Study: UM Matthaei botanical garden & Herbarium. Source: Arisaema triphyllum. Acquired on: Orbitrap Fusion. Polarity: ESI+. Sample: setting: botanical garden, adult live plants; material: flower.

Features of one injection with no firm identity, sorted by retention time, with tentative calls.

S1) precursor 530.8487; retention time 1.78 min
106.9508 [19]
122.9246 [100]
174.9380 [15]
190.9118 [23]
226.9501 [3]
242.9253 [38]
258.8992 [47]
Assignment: Likely inorganic or metal-containing ion.

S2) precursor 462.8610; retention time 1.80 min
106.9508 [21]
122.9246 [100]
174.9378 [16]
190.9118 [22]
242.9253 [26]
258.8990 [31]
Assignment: Likely inorganic or metal-containing ion.

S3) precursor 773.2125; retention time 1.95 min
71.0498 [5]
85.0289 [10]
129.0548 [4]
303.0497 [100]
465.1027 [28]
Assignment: Ion C33H41O21+, likely [M+H]+ of C33H40O21; structure open. Class: Flavonoids.
Chance of each structure for C33H40O21 [M+H]+: CC1OC(OC2C(Oc3c(-c4ccc(O)c(O)c4)oc4cc(OC5OC(CO)C(O)C(O)C5O)cc(O)c4c3=O)OC(CO)C(O)C2O)C(O)C(O)C1O: 0.08 | CC1OC(OCC2OC(Oc3c(-c4ccc(O)cc4)oc4cc(O)c(OC5OC(CO)C(O)C(O)C5O)c(O)c4c3=O)C(O)C(O)C2O)C(O)C(O)C1O: 0.04 | CC1OC(OCC2OC(Oc3cc(O)c4c(=O)c(OC5OC(CO)C(O)C(O)C5O)c(-c5ccc(O)c(O)c5)oc4c3)C(O)C(O)C2O)C(O)C(O)C1O: 0.03 | other: 0.85
Peak assignments: 71.0498 C4H7O+ | 85.0289 C4H5O2+ | 303.0497 C15H11O7+ | 465.1027 C21H21O12+

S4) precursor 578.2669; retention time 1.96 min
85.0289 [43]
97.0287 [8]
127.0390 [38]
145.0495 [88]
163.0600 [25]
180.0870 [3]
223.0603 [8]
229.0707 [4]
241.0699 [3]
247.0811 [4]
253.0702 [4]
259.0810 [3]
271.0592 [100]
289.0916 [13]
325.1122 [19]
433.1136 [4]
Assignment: Ion C22H44NO16+, likely [M+NH4]+ of C22H40O16; structure open. A better scan would help confirm this.
Peak assignments: 85.0289 C4H5O2+ | 97.0287 C5H5O2+ | 163.0600 C6H11O5+ | 223.0603 C11H11O5+ | 253.0702 C12H13O6+ | 271.0592 C15H11O5+ | 289.0916 C12H17O8+ | 325.1122 C12H21O10+

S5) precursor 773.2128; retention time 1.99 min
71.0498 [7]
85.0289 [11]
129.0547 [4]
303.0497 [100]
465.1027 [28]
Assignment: Ion C33H41O21+, likely [M+H]+ of C33H40O21; structure open. Class: Flavonoids.
Chance of each structure for C33H40O21 [M+H]+: CC1OC(OC2C(Oc3c(-c4ccc(O)c(O)c4)oc4cc(OC5OC(CO)C(O)C(O)C5O)cc(O)c4c3=O)OC(CO)C(O)C2O)C(O)C(O)C1O: 0.08 | CC1OC(OCC2OC(Oc3c(-c4ccc(O)cc4)oc4cc(O)c(OC5OC(CO)C(O)C(O)C5O)c(O)c4c3=O)C(O)C(O)C2O)C(O)C(O)C1O: 0.04 | CC1OC(OCC2OC(Oc3cc(O)c4c(=O)c(OC5OC(CO)C(O)C(O)C5O)c(-c5ccc(O)c(O)c5)oc4c3)C(O)C(O)C2O)C(O)C(O)C1O: 0.03 | other: 0.85
Peak assignments: 71.0498 C4H7O+ | 85.0289 C4H5O2+ | 303.0497 C15H11O7+ | 465.1027 C21H21O12+

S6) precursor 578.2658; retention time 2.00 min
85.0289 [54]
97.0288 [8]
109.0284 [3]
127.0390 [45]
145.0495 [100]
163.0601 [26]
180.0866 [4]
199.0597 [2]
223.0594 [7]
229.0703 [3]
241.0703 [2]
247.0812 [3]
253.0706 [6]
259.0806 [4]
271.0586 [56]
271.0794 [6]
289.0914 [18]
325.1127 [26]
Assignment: [M+NH4]+ of C22H40O16; a weak lead is CCCCOC1OC(COC2OC(COC3OC(CO)C(O)C(O)C3O)C(O)C(O)C2O)C(O)C(O)C1O or something close to it.
Peak assignments: 85.0289 C4H5O2+ | 97.0288 C5H5O2+ | 163.0601 C6H11O5+ | 223.0594 C11H11O5+ | 253.0706 C12H13O6+ | 289.0914 C12H17O8+ | 325.1127 C12H21O10+

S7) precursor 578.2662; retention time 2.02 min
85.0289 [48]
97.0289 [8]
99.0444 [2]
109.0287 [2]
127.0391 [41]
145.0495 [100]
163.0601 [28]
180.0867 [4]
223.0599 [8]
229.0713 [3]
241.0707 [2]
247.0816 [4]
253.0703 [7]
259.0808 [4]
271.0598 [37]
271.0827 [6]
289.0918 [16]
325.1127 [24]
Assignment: [M+NH4]+ of C22H40O16; a weak lead is CCCCOC1OC(COC2OC(COC3OC(CO)C(O)C(O)C3O)C(O)C(O)C2O)C(O)C(O)C1O or something close to it.
Peak assignments: 85.0289 C4H5O2+ | 97.0289 C5H5O2+ | 163.0601 C6H11O5+ | 223.0599 C11H11O5+ | 253.0703 C12H13O6+ | 259.0808 C11H15O7+ | 271.0598 C15H11O5+ | 289.0918 C12H17O8+ | 325.1127 C12H21O10+

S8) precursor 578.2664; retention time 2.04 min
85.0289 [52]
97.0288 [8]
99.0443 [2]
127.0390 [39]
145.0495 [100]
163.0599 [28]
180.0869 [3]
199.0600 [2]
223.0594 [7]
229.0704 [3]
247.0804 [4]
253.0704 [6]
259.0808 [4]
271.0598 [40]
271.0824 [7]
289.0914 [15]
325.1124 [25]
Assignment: [M+NH4]+ of C22H40O16; a weak lead is CCCCOC1OC(COC2OC(COC3OC(CO)C(O)C(O)C3O)C(O)C(O)C2O)C(O)C(O)C1O or something close to it.
Peak assignments: 85.0289 C4H5O2+ | 97.0288 C5H5O2+ | 163.0599 C6H11O5+ | 223.0594 C11H11O5+ | 247.0804 C10H15O7+ | 253.0704 C12H13O6+ | 259.0808 C11H15O7+ | 271.0598 C15H11O5+ | 289.0914 C12H17O8+ | 325.1124 C12H21O10+

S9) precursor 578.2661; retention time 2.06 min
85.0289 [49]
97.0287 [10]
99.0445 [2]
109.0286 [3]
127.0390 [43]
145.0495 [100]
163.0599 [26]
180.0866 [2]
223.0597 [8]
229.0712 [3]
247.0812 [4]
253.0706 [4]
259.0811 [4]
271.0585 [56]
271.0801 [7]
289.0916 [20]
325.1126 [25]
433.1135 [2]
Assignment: [M+NH4]+ of C22H40O16; a weak lead is CCCCOC1OC(COC2OC(COC3OC(CO)C(O)C(O)C3O)C(O)C(O)C2O)C(O)C(O)C1O or something close to it.
Peak assignments: 85.0289 C4H5O2+ | 97.0287 C5H5O2+ | 163.0599 C6H11O5+ | 223.0597 C11H11O5+ | 253.0706 C12H13O6+ | 289.0916 C12H17O8+ | 325.1126 C12H21O10+

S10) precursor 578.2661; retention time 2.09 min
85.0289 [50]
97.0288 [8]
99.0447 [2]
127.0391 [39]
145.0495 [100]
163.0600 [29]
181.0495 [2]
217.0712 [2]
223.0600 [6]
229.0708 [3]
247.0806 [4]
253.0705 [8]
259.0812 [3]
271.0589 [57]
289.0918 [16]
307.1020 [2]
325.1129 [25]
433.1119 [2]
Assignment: [M+NH4]+ of C22H40O16; a weak lead is CCCCOC1OC(COC2OC(COC3OC(CO)C(O)C(O)C3O)C(O)C(O)C2O)C(O)C(O)C1O or something close to it.
Peak assignments: 85.0289 C4H5O2+ | 97.0288 C5H5O2+ | 163.0600 C6H11O5+ | 223.0600 C11H11O5+ | 253.0705 C12H13O6+ | 289.0918 C12H17O8+ | 325.1129 C12H21O10+

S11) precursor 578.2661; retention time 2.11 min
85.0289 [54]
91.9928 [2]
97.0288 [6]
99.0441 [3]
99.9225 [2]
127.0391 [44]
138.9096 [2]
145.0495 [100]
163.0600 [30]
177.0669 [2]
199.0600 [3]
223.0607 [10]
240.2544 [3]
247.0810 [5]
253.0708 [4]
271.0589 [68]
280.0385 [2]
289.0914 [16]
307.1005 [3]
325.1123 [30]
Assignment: [M+NH4]+ of C22H40O16; a weak lead is CCCCOC1OC(COC2OC(COC3OC(CO)C(O)C(O)C3O)C(O)C(O)C2O)C(O)C(O)C1O or something close to it.
Peak assignments: 85.0289 C4H5O2+ | 97.0288 C5H5O2+ | 163.0600 C6H11O5+ | 223.0607 C11H11O5+ | 247.0810 C10H15O7+ | 253.0708 C12H13O6+ | 289.0914 C12H17O8+ | 325.1123 C12H21O10+

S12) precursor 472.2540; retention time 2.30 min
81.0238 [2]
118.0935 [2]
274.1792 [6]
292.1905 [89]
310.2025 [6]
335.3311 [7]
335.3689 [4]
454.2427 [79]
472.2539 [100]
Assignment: Ion C23H38NO9+, likely [M+H]+ of C23H37NO9; structure open.
Peak assignments: 274.1792 C17H24NO2+ | 292.1905 C17H26NO3+ | 454.2427 C23H36NO8+ (H2O lost) | 472.2539 precursor

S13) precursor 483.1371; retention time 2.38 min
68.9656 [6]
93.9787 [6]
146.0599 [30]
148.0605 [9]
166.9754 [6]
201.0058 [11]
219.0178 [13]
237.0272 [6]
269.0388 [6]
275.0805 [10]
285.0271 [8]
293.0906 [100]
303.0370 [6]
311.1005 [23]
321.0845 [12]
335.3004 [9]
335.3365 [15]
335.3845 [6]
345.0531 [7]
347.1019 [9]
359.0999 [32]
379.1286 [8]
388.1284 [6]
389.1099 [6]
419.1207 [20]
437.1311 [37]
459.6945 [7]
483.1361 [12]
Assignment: Losses from the precursor: CH2O2 to 437.1311, CH2O2 + H2O to 419.1207, C6H10O5 to 321.0845. By mass alone: 148.0605 C5H10NO4+.

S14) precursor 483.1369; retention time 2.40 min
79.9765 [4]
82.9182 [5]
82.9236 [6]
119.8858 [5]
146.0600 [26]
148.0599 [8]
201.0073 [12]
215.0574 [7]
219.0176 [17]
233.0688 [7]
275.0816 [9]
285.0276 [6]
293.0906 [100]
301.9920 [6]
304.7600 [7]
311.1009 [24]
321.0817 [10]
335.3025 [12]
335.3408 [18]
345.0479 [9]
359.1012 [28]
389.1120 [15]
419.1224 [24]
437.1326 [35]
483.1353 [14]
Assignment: Losses from the precursor: CH2O2 to 437.1326, CH2O2 + H2O to 419.1224.

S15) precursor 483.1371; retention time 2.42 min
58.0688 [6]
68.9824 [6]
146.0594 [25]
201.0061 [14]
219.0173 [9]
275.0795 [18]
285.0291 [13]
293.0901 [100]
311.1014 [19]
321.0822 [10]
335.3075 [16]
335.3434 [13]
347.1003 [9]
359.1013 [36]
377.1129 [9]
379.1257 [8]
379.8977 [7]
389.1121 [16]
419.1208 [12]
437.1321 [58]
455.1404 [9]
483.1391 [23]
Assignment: Losses from the precursor: CH2O2 to 437.1321, CH2O2 + H2O to 419.1208.
